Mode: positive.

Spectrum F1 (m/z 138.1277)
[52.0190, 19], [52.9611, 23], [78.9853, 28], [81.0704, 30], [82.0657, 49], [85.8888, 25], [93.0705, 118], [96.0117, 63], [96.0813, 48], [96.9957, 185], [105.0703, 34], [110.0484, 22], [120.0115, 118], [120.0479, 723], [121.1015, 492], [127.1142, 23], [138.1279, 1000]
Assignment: Ion formula C9H16N+; adduct and structure open. The spectrum may be mixed. Elutes at 21.7 min. Energy setting: 30.

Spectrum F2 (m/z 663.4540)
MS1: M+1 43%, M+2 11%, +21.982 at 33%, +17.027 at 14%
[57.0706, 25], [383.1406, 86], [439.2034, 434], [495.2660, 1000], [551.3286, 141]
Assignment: Likely Tris(2,4-di-tert-butylphenyl)phosphate, CC(C)(C)c1ccc(OP(=O)(Oc2ccc(C(C)(C)C)cc2C(C)(C)C)Oc2ccc(C(C)(C)C)cc2C(C)(C)C)c(C(C)(C)C)c1 or a close isomer (C42H63O4P, [M+H]+). Elutes at 21.7 min. Energy setting: 30.
Peak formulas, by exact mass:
- 383.1406 C22H24O4P+
- 439.2034 C26H32O4P+
- 495.2660 C30H40O4P+
- 551.3286 C34H48O4P+
Structure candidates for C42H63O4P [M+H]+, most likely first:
- Tris(2,4-di-tert-butylphenyl)phosphate, CC(C)(C)c1ccc(OP(=O)(Oc2ccc(C(C)(C)C)cc2C(C)(C)C)Oc2ccc(C(C)(C)C)cc2C(C)(C)C)c(C(C)(C)C)c1, p=0.43
- tris(3,5-ditert-butylphenyl) phosphate, CC(C)(C)c1cc(OP(=O)(Oc2cc(C(C)(C)C)cc(C(C)(C)C)c2)Oc2cc(C(C)(C)C)cc(C(C)(C)C)c2)cc(C(C)(C)C)c1, p=0.03
- other, p=0.54

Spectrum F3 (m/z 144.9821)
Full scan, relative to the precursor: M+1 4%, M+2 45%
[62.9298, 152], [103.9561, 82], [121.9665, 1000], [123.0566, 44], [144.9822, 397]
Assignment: Likely inorganic or metal-containing ion. Elutes at 21.8 min. Energy setting: 30.

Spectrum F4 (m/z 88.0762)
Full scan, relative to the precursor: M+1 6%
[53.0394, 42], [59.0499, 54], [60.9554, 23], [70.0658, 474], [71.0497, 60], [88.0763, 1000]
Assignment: C4H10NO+; most likely C4H9NO as [M+H]+. No structure assigned. Elutes at 21.7 min. Energy setting: 30.
Peak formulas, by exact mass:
- 53.0394 C4H5+
- 59.0499 C3H7O+
- 70.0658 C4H8N+
- 71.0497 C4H7O+
- 88.0763 C4H10NO+ precursor
Structure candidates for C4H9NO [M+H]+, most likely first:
- 3-aminobut-3-en-2-ol, C=C(N)C(C)O, p=0.12
- 1-aminobut-3-en-1-ol, C=CCC(N)O, p=0.04
- 2-methylazetidin-2-ol, CC1(O)CCN1, p=0.04
- other, p=0.80

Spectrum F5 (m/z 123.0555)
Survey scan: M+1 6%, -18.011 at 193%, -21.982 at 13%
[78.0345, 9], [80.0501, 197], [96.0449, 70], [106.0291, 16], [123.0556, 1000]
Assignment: [M+H]+ of C6H6N2O; best candidate, uncertain: Nicotinamide, NC(=O)c1cccnc1. Class: Pyridines and derivatives. Elutes at 21.7 min. Energy setting: 30.
Peak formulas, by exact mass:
- 78.0345 C5H4N+
- 80.0501 C5H6N+
- 96.0449 C5H6NO+
- 106.0291 C6H4NO+
- 123.0556 C6H7N2O+ precursor
Structure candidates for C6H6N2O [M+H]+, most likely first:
- Nicotinamide, NC(=O)c1cccnc1, p=0.65
- other, p=0.35

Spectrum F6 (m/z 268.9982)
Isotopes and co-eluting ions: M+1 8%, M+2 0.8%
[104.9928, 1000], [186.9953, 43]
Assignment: Reads as salt cluster ion (C6H9O6Na4+). Elutes at 21.7 min. Energy setting: 30.

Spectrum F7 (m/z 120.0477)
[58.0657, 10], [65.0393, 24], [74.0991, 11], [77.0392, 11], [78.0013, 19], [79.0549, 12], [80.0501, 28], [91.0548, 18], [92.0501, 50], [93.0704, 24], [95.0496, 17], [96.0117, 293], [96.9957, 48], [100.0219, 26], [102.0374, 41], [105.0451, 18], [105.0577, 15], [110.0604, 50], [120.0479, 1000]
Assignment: No annotation. The spectrum may be mixed. Elutes at 21.7 min. Energy setting: 30.

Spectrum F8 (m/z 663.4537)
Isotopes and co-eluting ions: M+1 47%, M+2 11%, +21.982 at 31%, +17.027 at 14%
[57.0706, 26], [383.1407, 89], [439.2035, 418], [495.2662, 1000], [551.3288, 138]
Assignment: Likely Tris(2,4-di-tert-butylphenyl)phosphate, CC(C)(C)c1ccc(OP(=O)(Oc2ccc(C(C)(C)C)cc2C(C)(C)C)Oc2ccc(C(C)(C)C)cc2C(C)(C)C)c(C(C)(C)C)c1 or a close isomer (C42H63O4P, [M+H]+). Class: Organic phosphoric acids and derivatives. Elutes at 21.7 min. Energy setting: 30.
Peak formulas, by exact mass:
- 383.1407 C22H24O4P+
- 439.2035 C26H32O4P+
- 495.2662 C30H40O4P+
- 551.3288 C34H48O4P+
Structure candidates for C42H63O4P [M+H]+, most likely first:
- Tris(2,4-di-tert-butylphenyl)phosphate, CC(C)(C)c1ccc(OP(=O)(Oc2ccc(C(C)(C)C)cc2C(C)(C)C)Oc2ccc(C(C)(C)C)cc2C(C)(C)C)c(C(C)(C)C)c1, p=0.43
- tris(3,5-ditert-butylphenyl) phosphate, CC(C)(C)c1cc(OP(=O)(Oc2cc(C(C)(C)C)cc(C(C)(C)C)c2)Oc2cc(C(C)(C)C)cc(C(C)(C)C)c2)cc(C(C)(C)C)c1, p=0.03
- other, p=0.54

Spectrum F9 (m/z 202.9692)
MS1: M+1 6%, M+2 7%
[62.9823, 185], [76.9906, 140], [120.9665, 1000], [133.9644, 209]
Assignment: Likely inorganic or metal-containing ion. Elutes at 21.8 min. Energy setting: 30.

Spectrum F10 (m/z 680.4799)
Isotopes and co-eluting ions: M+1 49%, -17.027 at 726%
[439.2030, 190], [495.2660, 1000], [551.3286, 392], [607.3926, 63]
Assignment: Tentatively Tris(2,4-di-tert-butylphenyl)phosphate, CC(C)(C)c1ccc(OP(=O)(Oc2ccc(C(C)(C)C)cc2C(C)(C)C)Oc2ccc(C(C)(C)C)cc2C(C)(C)C)c(C(C)(C)C)c1 or a related isomer (C42H63O4P, [M+NH4]+). Class: Organic phosphoric acids and derivatives. Elutes at 21.7 min. Energy setting: 30.
Peak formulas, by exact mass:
- 439.2030 C26H32O4P+
- 495.2660 C30H40O4P+
- 551.3286 C34H48O4P+
- 607.3926 C38H56O4P+
Structure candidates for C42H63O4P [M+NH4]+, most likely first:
- Tris(2,4-di-tert-butylphenyl)phosphate, CC(C)(C)c1ccc(OP(=O)(Oc2ccc(C(C)(C)C)cc2C(C)(C)C)Oc2ccc(C(C)(C)C)cc2C(C)(C)C)c(C(C)(C)C)c1, p=0.31
- other, p=0.69

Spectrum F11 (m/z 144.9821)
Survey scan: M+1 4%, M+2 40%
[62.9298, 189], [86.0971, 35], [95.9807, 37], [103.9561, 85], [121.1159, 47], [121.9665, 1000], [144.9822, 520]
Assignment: Likely inorganic or metal-containing ion. Elutes at 21.7 min. Energy setting: 30.

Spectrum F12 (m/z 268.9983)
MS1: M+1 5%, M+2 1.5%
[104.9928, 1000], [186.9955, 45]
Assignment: Reads as salt cluster ion (C6H9O6Na4+). Elutes at 21.8 min. Energy setting: 30.

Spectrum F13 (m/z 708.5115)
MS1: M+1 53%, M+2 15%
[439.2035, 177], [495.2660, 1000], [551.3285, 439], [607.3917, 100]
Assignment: Ranked ion formulas (unconfirmed): C44H71NO4P+ (100% of fragment height). Elutes at 21.8 min. Energy setting: 30.

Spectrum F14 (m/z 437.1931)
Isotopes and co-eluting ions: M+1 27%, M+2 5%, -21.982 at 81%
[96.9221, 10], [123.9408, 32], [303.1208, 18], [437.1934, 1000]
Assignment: Best ion formula, uncertain: C24H30NaO6+. This scan alone may not settle the call. Elutes at 21.7 min. Energy setting: 30.

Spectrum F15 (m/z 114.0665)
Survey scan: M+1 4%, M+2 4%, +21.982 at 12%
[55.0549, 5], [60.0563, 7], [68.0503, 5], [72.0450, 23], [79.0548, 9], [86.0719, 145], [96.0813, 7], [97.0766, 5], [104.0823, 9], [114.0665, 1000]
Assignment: Tentatively Creatinine, CN1CC(=O)NC1=N or a related isomer (C4H7N3O, [M+H]+). Class: Carboxylic acids and derivatives. Elutes at 21.7 min. Energy setting: 30.
Peak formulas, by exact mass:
- 72.0450 C3H6NO+
- 86.0719 C3H8N3+
- 114.0665 C4H8N3O+ precursor
Structure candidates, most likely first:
- Creatinine, CN1CC(=O)NC1=N as [M+H]+, p=0.38
- Creatine, CN(CC(=O)O)C(=N)N as [M+H-H2O]+, p=0.07
- other, p=0.55

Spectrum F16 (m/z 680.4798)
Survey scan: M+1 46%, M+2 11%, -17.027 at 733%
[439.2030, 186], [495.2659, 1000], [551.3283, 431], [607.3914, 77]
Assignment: Tentatively Tris(2,4-di-tert-butylphenyl)phosphate, CC(C)(C)c1ccc(OP(=O)(Oc2ccc(C(C)(C)C)cc2C(C)(C)C)Oc2ccc(C(C)(C)C)cc2C(C)(C)C)c(C(C)(C)C)c1 or a related isomer (C42H63O4P, [M+NH4]+). Elutes at 21.7 min. Energy setting: 30.
Peak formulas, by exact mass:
- 439.2030 C26H32O4P+
- 495.2659 C30H40O4P+
- 551.3283 C34H48O4P+
- 607.3914 C38H56O4P+
Structure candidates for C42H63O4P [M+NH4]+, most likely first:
- Tris(2,4-di-tert-butylphenyl)phosphate, CC(C)(C)c1ccc(OP(=O)(Oc2ccc(C(C)(C)C)cc2C(C)(C)C)Oc2ccc(C(C)(C)C)cc2C(C)(C)C)c(C(C)(C)C)c1, p=0.30
- tris(3,5-ditert-butylphenyl) phosphate, CC(C)(C)c1cc(OP(=O)(Oc2cc(C(C)(C)C)cc(C(C)(C)C)c2)Oc2cc(C(C)(C)C)cc(C(C)(C)C)c2)cc(C(C)(C)C)c1, p=0.03
- other, p=0.67

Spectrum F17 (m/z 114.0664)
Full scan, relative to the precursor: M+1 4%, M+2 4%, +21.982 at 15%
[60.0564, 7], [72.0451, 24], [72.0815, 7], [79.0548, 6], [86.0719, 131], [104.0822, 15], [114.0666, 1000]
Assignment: Tentatively Creatinine, CN1CC(=O)NC1=N or a related isomer (C4H7N3O, [M+H]+). Class: Carboxylic acids and derivatives. Elutes at 21.7 min. Energy setting: 30.
Peak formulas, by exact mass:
- 72.0451 C3H6NO+
- 86.0719 C3H8N3+
- 114.0666 C4H8N3O+ precursor
Structure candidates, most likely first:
- Creatinine, CN1CC(=O)NC1=N as [M+H]+, p=0.38
- Creatine, CN(CC(=O)O)C(=N)N as [M+H-H2O]+, p=0.07
- other, p=0.55

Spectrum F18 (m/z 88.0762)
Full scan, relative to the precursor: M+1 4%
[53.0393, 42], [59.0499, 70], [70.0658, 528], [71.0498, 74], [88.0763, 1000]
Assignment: C4H10NO+; most likely C4H9NO as [M+H]+. No structure assigned. Elutes at 21.8 min. Energy setting: 30.
Peak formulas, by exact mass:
- 53.0393 C4H5+
- 59.0499 C3H7O+
- 70.0658 C4H8N+
- 71.0498 C4H7O+
- 88.0763 C4H10NO+ precursor
Structure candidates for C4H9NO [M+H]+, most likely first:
- 3-aminobut-3-en-2-ol, C=C(N)C(C)O, p=0.12
- 1-aminobut-3-en-1-ol, C=CCC(N)O, p=0.04
- 2-methylazetidin-2-ol, CC1(O)CCN1, p=0.04
- other, p=0.80

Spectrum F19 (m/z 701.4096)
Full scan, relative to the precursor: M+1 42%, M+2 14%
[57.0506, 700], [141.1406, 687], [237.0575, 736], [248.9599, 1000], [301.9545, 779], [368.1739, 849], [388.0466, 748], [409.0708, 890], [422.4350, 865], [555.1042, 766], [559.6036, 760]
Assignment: Ion formula C42H63KO4P+; adduct and structure open. This ion alone may not settle the call. Elutes at 21.8 min. Energy setting: 30.

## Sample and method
Sample origin: Mus musculus
MS platform: Thermo Q Exactive HF-X Orbitrap
Study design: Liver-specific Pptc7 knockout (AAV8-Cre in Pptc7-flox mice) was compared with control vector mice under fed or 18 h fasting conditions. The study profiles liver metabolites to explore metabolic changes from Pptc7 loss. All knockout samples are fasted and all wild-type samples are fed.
Sample: method: HILIC positive mode; extract: acetonitrile/methanol/water 4/4/2; genotype: wild type; treatment: fed (control); material: Liver
Title: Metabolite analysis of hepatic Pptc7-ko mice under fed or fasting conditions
